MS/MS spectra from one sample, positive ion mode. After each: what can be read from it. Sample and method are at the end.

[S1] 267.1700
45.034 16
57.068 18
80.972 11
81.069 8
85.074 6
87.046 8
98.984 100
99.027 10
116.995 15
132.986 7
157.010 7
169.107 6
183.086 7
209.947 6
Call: C12H28O4P+; most likely C12H27O4P as [M+H]+. No structure assigned. Class: Organic phosphoric acids and derivatives. This scan alone may not settle the call. tR 382 s.
Assigned peaks: 45.034: C2H5O+; 81.069: C6H9+; 98.984: H4O4P+
Ranked candidates for C12H27O4P [M+H]+: 0.12 Tributyl phosphate, CCCCOP(=O)(OCCCC)OCCCC; 0.06 Triisobutyl phosphate, CC(C)COP(=O)(OCC(C)C)OCC(C)C; 0.82 something else

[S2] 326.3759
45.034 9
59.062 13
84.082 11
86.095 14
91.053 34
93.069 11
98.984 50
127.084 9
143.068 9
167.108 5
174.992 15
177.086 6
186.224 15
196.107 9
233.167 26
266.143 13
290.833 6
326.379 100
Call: The ion is C22H48N+. This scan alone may not settle the call. tR 384 s.

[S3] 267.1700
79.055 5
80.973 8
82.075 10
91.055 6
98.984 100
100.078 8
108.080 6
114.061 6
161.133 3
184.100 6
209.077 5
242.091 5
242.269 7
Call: C12H28O4P+; most likely C12H27O4P as [M+H]+. No structure assigned. Class: Organic phosphoric acids and derivatives. tR 384 s.
Assigned peaks: 80.973: H2O3P+; 98.984: H4O4P+
Ranked candidates for C12H27O4P [M+H]+: 0.13 Triisobutyl phosphate, CC(C)COP(=O)(OCC(C)C)OCC(C)C; 0.09 Tributyl phosphate, CCCCOP(=O)(OCCCC)OCCCC; 0.78 something else

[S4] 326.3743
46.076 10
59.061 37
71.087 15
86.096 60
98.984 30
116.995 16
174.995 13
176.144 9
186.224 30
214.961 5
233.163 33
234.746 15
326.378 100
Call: Tentative composition C22H48N+. This scan alone may not settle the call. Some main peaks are unassigned, so the spectrum may be mixed. tR 385 s.

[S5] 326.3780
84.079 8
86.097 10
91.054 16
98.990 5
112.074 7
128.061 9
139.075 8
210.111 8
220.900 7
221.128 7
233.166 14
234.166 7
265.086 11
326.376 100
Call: Tentative composition C22H48N+. This scan alone may not settle the call. tR 385 s.

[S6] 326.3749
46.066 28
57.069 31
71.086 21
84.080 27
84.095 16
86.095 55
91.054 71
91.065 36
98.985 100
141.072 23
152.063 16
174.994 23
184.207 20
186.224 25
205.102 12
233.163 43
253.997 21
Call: Low-mass fragments fit 91.054 C7H7+, 84.080 C5H10N+, 71.086 C5H11+. Possible markers: 91.054 (benzyl or tropylium), 84.080 (lysine or pipecolate immonium). No formula scored well. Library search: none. tR 386 s.

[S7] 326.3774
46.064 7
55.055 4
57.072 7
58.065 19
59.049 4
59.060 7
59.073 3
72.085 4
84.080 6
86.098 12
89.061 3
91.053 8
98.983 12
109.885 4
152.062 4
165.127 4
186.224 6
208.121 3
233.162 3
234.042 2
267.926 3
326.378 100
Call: The ion is C22H48N+. This scan alone may not settle the call. tR 386 s.

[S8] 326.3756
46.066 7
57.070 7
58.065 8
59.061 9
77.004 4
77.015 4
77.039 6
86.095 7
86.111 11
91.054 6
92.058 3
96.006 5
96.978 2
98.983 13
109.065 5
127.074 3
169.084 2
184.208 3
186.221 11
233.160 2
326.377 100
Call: Tentative composition C22H48N+. tR 387 s.

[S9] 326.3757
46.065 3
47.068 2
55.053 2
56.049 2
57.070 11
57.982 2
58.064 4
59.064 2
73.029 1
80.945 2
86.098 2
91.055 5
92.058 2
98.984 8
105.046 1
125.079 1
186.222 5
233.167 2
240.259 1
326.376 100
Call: The ion is C22H48N+. tR 390 s.

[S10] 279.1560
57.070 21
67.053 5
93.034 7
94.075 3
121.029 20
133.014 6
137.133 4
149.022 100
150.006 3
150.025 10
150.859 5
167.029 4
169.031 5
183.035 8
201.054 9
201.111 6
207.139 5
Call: [M+H]+ of C16H22O4; a weak lead is Dibutyl phthalate, CCCCOC(=O)c1ccccc1C(=O)OCCCC or something close to it. This scan alone may not settle the call. tR 392 s.
Assigned peaks: 57.070: C4H9+; 137.133: C10H17+; 149.022: C8H5O3+; 201.111: C10H17O4+ (C6H6 lost)
Ranked candidates for C16H22O4 [M+H]+: 0.59 Dibutyl phthalate, CCCCOC(=O)c1ccccc1C(=O)OCCCC; 0.07 Diisobutyl phthalate, CC(C)COC(=O)c1ccccc1C(=O)OCC(C)C; 0.34 something else

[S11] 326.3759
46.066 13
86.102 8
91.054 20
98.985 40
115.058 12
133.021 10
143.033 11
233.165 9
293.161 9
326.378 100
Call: The ion is C22H48N+. This scan alone may not settle the call. tR 402 s.

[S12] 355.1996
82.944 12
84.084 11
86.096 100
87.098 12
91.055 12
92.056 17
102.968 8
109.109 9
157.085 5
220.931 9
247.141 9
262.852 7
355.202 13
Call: Tentative composition C21H27N2O3+. This scan alone may not settle the call. tR 488 s.
Assigned peaks: 86.096: C5H12N+; 91.055: C7H7+; 157.085: C8H13O3+; 355.202: C21H27N2O3+ precursor

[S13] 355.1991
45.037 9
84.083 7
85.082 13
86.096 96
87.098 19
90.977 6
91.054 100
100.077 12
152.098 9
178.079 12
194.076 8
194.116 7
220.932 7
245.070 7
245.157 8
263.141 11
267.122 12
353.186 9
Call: The ion is C21H27N2O3+. This scan alone may not settle the call. tR 588 s.
Assigned peaks: 86.096: C5H12N+; 91.054: C7H7+

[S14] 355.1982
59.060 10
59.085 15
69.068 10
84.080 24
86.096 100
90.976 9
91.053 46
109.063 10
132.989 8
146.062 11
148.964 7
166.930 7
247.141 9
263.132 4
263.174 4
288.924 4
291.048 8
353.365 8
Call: Tentative composition C21H27N2O3+. This scan alone may not settle the call. tR 592 s.
Assigned peaks: 59.060: C2H7N2+; 59.085: C4H11+; 84.080: C5H10N+; 86.096: C5H12N+; 91.053: C7H7+; 263.174: C15H23N2O2+ (C6H4O lost)

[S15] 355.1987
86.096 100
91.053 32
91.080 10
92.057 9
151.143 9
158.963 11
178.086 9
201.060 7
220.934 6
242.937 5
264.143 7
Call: Tentative composition C21H27N2O3+. This scan alone may not settle the call. tR 601 s.
Assigned peaks: 86.096: C5H12N+; 91.053: C7H7+; 178.086: C10H12NO2+

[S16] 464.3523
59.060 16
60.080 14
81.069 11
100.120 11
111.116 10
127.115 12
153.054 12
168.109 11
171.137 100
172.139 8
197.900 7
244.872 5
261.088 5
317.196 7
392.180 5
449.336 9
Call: Low-mass fragments fit 111.116 C8H15+, 81.069 C6H9+, 60.080 C3H10N+, 59.060 C2H7N2+. No formula scored well. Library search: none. tR 618 s.

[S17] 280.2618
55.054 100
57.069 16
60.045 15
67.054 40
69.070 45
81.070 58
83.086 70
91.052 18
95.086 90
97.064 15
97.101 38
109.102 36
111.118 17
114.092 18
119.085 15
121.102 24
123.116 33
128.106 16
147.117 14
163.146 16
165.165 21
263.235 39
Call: Tentatively the lipid FA 18:2 amide (C18H33NO, [M+H]+). tR 627 s.
Assigned peaks: 55.054: C4H7+; 57.069: C4H9+; 60.045: C2H6NO+; 67.054: C5H7+; 69.070: C5H9+; 81.070: C6H9+; 83.086: C6H11+; 95.086: C7H11+; 97.064: C6H9O+; 97.101: C7H13+; 114.092: C6H12NO+; 119.085: C9H11+; 121.102: C9H13+; 123.116: C9H15+; 128.106: C7H14NO+; 147.117: C11H15+

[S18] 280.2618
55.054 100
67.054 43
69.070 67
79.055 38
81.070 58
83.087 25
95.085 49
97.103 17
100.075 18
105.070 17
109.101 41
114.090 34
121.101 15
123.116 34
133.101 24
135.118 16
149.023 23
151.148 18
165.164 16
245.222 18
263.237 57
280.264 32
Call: Tentatively the lipid FA 18:2 amide (C18H33NO, [M+H]+). tR 627 s.
Assigned peaks: 55.054: C4H7+; 67.054: C5H7+; 69.070: C5H9+; 79.055: C6H7+; 81.070: C6H9+; 95.085: C7H11+; 100.075: C5H10NO+; 105.070: C8H9+; 109.101: C8H13+; 114.090: C6H12NO+; 121.101: C9H13+; 123.116: C9H15+; 133.101: C10H13+; 151.148: C11H19+; 165.164: C12H21+; 263.237: C18H31O+ (NH3 lost); 280.264: C18H34NO+ precursor

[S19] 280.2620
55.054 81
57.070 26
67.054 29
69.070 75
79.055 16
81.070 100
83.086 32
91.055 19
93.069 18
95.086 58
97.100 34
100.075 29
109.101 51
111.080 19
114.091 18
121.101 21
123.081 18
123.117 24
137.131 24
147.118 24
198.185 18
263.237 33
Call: Tentatively the lipid FA 18:2 amide (C18H33NO, [M+H]+). tR 628 s.
Assigned peaks: 55.054: C4H7+; 57.070: C4H9+; 67.054: C5H7+; 69.070: C5H9+; 79.055: C6H7+; 81.070: C6H9+; 83.086: C6H11+; 91.055: C7H7+; 93.069: C7H9+; 95.086: C7H11+; 97.100: C7H13+; 100.075: C5H10NO+; 109.101: C8H13+; 111.080: C7H11O+; 114.091: C6H12NO+; 121.101: C9H13+; 123.117: C9H15+; 137.131: C10H17+; 198.185: C12H24NO+ (C6H10 lost); 263.237: C18H31O+ (NH3 lost)

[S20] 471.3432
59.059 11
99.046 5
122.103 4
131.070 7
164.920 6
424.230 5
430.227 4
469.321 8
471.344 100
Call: Tentative composition C30H47O4+. This scan alone may not settle the call. tR 630 s.

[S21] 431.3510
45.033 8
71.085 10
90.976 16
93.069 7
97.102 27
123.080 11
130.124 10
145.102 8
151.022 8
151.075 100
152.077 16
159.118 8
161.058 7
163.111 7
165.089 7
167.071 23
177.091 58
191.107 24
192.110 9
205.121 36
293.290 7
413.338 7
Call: The ion is C28H47O3+. This scan alone may not settle the call. tR 633 s.
Assigned peaks: 45.033: C2H5O+; 71.085: C5H11+; 93.069: C7H9+; 97.102: C7H13+; 123.080: C8H11O+; 151.075: C9H11O2+; 161.058: C10H9O2+; 163.111: C11H15O+; 167.071: C9H11O3+; 177.091: C11H13O2+; 191.107: C12H15O2+

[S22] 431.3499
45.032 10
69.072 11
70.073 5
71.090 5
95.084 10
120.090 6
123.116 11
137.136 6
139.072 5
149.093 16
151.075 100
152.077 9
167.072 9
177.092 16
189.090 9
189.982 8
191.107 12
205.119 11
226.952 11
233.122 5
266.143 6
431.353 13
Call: Tentative composition C28H47O3+. tR 634 s.
Assigned peaks: 123.116: C9H15+; 151.075: C9H11O2+; 189.090: C12H13O2+; 191.107: C12H15O2+; 431.353: C28H47O3+ precursor

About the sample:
Source: Nepenthes x ventrata
MS platform: Bruker Daltonics maXis series
Material: leaf blade
Method: diluted 1:10 injection, positive mode
Extract: non-polar (MTBE)
Treatment: untreated (no prey)
Time: 0 h
Project: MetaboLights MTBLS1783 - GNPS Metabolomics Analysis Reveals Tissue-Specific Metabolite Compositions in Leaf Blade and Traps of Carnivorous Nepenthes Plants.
Keywords: GNPS Metabolomics MetaboLights
MassIVE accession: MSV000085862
